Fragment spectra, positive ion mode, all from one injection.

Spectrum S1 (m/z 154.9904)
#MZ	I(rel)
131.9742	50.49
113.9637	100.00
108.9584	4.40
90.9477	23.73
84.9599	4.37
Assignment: Reads as inorganic or metal-containing ion. Elutes at 1.2 min.

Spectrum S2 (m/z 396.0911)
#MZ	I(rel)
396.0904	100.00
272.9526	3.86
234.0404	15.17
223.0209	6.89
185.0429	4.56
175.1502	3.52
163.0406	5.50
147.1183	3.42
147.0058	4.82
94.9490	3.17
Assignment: Ion C15H19NNaO10+, likely [M+Na]+ of C15H19NO10; structure open. This scan alone may not settle the call. Elutes at 1.1 min.
Fragment ions: 147.0058 = C6H4NaO3+; 185.0429 = C6H10NaO5+; 223.0209 = C8H8NaO6+; 234.0404 = C11H8NO5+; 396.0904 = C15H19NNaO10+ precursor
Possible structures for C15H19NO10 [M+Na]+ (probability): DIMBOA + O-Hex, COc1ccc2c(c1)OC(OC1OC(CO)C(O)C(O)C1O)C(=O)N2O: 0.35; COC(=O)CC(C=CC(=O)O)=C(C#N)OC1OC(CO)C(O)C(O)C1O: 0.05; other: 0.60

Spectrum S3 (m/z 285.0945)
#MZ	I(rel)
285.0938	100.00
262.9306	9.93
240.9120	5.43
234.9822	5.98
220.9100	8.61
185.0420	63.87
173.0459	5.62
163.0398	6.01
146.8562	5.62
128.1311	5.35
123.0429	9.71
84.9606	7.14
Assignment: Best ion formula, uncertain: C11H18NaO7+. Elutes at 1.1 min.
Fragment ions: 163.0398 = C9H7O3+; 185.0420 = C6H10NaO5+; 285.0938 = C11H18NaO7+ precursor
Possible structures for C11H18O7 [M+Na]+ (probability): CC(C)=CC(=O)OC1OC(CO)C(O)C(O)C1O: 0.23; other: 0.77

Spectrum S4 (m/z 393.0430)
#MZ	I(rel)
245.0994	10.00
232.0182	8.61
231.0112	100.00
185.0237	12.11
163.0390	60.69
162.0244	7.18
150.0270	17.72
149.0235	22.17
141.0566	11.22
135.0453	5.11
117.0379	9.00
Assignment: [M+Na]+ of C15H14O11; best candidate, uncertain: 2-O-Caffeoylhydroxycitric acid, O=C(O)CC(O)(C(=O)O)C(OC(=O)C=Cc1ccc(O)c(O)c1)C(=O)O. Elutes at 1.1 min.
Fragment ions: 149.0235 = C8H5O3+; 163.0390 = C9H7O3+; 231.0112 = C6H8NaO8+
Possible structures for C15H14O11 [M+Na]+ (probability): 2-O-Caffeoylhydroxycitric acid, O=C(O)CC(O)(C(=O)O)C(OC(=O)C=Cc1ccc(O)c(O)c1)C(=O)O: 0.57; other: 0.43

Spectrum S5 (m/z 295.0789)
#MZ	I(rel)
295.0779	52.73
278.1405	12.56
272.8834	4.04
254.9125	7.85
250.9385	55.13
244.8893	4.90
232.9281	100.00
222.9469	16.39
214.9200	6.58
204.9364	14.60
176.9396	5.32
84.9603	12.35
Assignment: Reads as inorganic or metal-containing ion. Elutes at 1.2 min.

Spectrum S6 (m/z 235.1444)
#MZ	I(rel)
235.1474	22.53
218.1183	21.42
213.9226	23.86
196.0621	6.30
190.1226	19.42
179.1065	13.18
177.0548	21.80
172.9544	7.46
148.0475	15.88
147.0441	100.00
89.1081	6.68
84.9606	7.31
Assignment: [M+H]+ of C13H18N2O2, probably Coumaroyl putrescin, NCCCCNC(=O)C=Cc1ccc(O)cc1. Elutes at 1.4 min.
Fragment ions: 89.1081 = C4H13N2+; 147.0441 = C9H7O2+ coumaroyl acylium; 179.1065 = C11H15O2+; 190.1226 = C12H16NO+; 218.1183 = C13H16NO2+
Possible structures for C13H18N2O2 [M+H]+ (probability): Coumaroyl putrescin, NCCCCNC(=O)C=Cc1ccc(O)cc1: 0.74; other: 0.26

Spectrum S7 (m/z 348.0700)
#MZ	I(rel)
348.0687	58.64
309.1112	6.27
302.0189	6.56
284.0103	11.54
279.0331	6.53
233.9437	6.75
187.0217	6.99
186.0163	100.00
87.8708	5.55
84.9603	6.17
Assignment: Ion C14H15NNaO8+, likely [M+Na]+ of C14H15NO8; structure open. This ion alone may not settle the call. Elutes at 1.3 min.
Fragment ions: 186.0163 = C8H5NNaO3+; 348.0687 = C14H15NNaO8+ precursor

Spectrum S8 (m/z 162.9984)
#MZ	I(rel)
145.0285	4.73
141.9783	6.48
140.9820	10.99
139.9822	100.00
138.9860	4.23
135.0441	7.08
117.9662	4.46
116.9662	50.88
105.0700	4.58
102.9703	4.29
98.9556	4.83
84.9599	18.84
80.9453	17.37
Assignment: Reads as inorganic or metal-containing ion. Elutes at 1.4 min.

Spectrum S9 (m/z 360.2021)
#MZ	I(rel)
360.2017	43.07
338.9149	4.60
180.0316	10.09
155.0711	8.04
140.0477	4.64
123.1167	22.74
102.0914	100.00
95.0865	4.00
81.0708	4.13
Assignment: Best ion formula, uncertain: C17H30NO7+. This scan alone may not settle the call. Elutes at 1.4 min.
Fragment ions: 81.0708 = C6H9+; 95.0865 = C7H11+; 102.0914 = C5H12NO+; 123.1167 = C9H15+; 155.0711 = C8H11O3+; 360.2017 = C17H30NO7+ precursor

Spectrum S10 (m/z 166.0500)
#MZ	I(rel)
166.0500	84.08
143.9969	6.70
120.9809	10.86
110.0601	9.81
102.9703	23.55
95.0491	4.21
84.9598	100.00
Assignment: Best ion formula, uncertain: C8H8NO3+. May be an in-source fragment. Much of the strong signal is not assigned to this ion. Elutes at 1.1 min.

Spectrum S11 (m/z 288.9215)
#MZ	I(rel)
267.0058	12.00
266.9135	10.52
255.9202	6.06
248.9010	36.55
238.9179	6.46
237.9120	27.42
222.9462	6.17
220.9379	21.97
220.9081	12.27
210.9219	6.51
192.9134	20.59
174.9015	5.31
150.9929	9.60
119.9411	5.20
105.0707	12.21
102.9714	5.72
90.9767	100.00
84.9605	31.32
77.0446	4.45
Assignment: Reads as inorganic or metal-containing ion. Elutes at 1.4 min.

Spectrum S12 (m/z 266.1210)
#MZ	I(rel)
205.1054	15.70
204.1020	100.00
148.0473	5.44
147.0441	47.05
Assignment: Ion C14H20NO2S+, likely [M]+ of C14H20NO2S; structure open. Elutes at 1.3 min.
Fragment ions: 147.0441 = C9H7O2+; 204.1020 = C12H14NO2+
Possible structures for C14H20NO2S [M]+ (probability): C[S+](C)CCCNC(=O)C=Cc1ccc(O)cc1 (in silico): 0.24; other: 0.76

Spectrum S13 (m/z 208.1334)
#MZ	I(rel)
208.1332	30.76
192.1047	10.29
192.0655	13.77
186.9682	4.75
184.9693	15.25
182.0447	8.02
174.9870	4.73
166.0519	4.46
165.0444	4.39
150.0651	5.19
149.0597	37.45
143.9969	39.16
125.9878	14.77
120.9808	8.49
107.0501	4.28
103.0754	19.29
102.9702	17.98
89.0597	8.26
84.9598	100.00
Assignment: Best ion formula, uncertain: C12H18NO2+. Much of the strong signal is not assigned to this ion. Elutes at 1.4 min.

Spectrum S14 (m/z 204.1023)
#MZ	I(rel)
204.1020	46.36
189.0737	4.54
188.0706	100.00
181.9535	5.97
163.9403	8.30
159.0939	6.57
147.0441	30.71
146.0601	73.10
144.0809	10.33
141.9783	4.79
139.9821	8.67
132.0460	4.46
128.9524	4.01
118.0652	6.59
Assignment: Best ion formula, uncertain: C12H14NO2+. Elutes at 1.2 min.
Fragment ions: 118.0652 = C8H8N+; 144.0809 = C10H10N+; 146.0601 = C9H8NO+; 147.0441 = C9H7O2+; 188.0706 = C11H10NO2+; 204.1020 = C12H14NO2+ precursor
Possible structures (probability): N-cyclopropyl-3-(4-hydroxyphenyl)prop-2-enamide, O=C(C=Cc1ccc(O)cc1)NC1CC1 as [M+H]+: 0.26; CC(CO)NC(=O)C=Cc1ccc(O)cc1 as [M+H-H2O]+: 0.10; 3-(4-hydroxyphenyl)-N-[(2R)-2-hydroxypropyl]prop-2-enamide, CC(O)CNC(=O)C=Cc1ccc(O)cc1 as [M+H-H2O]+: 0.08; other: 0.56

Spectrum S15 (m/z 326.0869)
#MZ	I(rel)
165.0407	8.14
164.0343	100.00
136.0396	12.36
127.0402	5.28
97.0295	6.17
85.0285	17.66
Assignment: Ion C14H16NO8+, likely [M+H]+ of C14H15NO8; structure open. This scan alone may not settle the call. Elutes at 1.3 min.
Fragment ions: 85.0285 = C4H5O2+; 136.0396 = C7H6NO2+; 164.0343 = C8H6NO3+

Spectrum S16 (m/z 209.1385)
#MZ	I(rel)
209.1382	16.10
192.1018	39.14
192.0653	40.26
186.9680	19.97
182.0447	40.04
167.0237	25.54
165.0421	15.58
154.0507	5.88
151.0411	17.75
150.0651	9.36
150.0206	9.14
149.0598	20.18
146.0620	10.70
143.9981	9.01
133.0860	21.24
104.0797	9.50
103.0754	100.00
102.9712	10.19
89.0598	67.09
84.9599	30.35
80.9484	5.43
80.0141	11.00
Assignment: [M+H]+ of C9H20O5; best candidate, uncertain: COCCOCCOCCOCCO. Much of the strong signal is not assigned to this ion. Elutes at 1.3 min.

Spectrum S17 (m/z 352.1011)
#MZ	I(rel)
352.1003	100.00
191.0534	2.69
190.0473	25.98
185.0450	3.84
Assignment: Ion C14H19NNaO8+, likely [M+Na]+ of C14H19NO8; structure open. Elutes at 1.2 min.
Fragment ions: 185.0450 = C8H9O5+; 190.0473 = C8H9NNaO3+; 352.1003 = C14H19NNaO8+ precursor
Possible structures for C14H19NO8 [M+Na]+ (probability): Lithospermoside, N#CC=C1C=CC(O)C(O)C1OC1OC(CO)C(O)C(O)C1O: 0.10; other: 0.90

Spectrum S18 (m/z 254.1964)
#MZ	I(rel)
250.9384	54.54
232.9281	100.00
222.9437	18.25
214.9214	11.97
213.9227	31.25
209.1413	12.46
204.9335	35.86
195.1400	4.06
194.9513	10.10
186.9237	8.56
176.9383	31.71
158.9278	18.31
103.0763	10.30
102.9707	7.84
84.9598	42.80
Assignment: Best ion formula, uncertain: C11H28NO5+. This scan alone may not settle the call. Much of the strong signal is not assigned to this ion. Elutes at 1.3 min.

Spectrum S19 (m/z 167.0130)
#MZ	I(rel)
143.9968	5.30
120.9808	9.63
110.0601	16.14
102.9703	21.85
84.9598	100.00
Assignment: Reads as inorganic or metal-containing ion. Elutes at 1.1 min.

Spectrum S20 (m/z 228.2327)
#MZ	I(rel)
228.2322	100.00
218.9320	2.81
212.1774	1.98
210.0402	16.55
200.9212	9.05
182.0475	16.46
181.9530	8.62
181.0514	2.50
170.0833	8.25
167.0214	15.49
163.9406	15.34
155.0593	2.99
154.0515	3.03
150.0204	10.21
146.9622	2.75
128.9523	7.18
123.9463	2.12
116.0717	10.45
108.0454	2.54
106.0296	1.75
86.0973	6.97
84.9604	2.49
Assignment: Best ion formula, uncertain: C14H30NO+. This scan alone may not settle the call. Elutes at 1.3 min.

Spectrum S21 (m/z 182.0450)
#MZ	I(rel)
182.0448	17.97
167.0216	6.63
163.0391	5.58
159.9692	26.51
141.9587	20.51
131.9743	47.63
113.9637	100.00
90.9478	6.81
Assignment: The ion is C8H8NO4+. This scan alone may not settle the call. Much of the strong signal is not assigned to this ion. Elutes at 1.3 min.

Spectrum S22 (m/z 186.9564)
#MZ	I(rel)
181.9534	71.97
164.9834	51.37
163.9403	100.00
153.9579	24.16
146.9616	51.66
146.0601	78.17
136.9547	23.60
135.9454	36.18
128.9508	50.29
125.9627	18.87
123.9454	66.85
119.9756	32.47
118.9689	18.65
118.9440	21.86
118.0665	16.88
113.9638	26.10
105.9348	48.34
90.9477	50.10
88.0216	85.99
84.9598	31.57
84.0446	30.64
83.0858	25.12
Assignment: Reads as inorganic or metal-containing ion. Elutes at 1.2 min.

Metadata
Organism or sample type: Zea mays with Bacillus subtilis
MS platform: Q-Exactive
Preparation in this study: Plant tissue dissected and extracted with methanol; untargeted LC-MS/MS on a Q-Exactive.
Extract: methanol
Treatment: Bacillus subtilis inoculation
Material: corn plant tissue
Title: Corn-Bacillus Interaction V
